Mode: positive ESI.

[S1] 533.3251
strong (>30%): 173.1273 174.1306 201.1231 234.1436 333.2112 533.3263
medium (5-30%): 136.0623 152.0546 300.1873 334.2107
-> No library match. No confident formula. RT 0.6 min.

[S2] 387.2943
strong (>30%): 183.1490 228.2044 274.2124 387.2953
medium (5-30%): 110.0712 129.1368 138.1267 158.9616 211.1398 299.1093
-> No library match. No confident formula. Low-mass fragments fit 138.1267 C9H16N+. RT 0.9 min.

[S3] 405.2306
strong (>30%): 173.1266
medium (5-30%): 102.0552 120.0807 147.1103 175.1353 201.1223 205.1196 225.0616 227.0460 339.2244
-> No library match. No confident formula. Low-mass fragments fit 120.0807 C8H10N+, 102.0552 C4H8NO2+. RT 1.5 min.

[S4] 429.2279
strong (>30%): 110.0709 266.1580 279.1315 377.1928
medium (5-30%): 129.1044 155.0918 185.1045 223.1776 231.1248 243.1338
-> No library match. No confident formula. Low-mass fragments fit 155.0918 C6H11N4O+. RT 2.3 min.

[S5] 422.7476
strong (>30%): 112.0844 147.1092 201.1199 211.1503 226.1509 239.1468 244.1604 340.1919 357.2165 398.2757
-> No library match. No confident formula. RT 2.3 min.

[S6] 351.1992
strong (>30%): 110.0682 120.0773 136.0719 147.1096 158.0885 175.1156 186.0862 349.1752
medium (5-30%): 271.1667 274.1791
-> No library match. No confident formula. RT 2.3 min.

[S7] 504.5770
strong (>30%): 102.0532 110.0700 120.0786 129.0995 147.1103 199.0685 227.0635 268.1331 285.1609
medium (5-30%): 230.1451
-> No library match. No confident formula. Low-mass fragments fit 110.0700 C5H8N3+. RT 2.5 min.

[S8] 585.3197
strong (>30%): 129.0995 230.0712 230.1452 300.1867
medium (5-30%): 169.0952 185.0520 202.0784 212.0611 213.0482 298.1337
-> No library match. No confident formula. RT 2.6 min.

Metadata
Sample origin: Homo sapiens
Instrument: maXis
Study design: Human gastrointestinal mucosal biopsies and stool were profiled by untargeted LC-MS metabolomics. Aqueous and organic extraction fractions were measured separately.
Method: organic extract, maXis
Material: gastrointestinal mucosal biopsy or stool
Data set: Human dataset
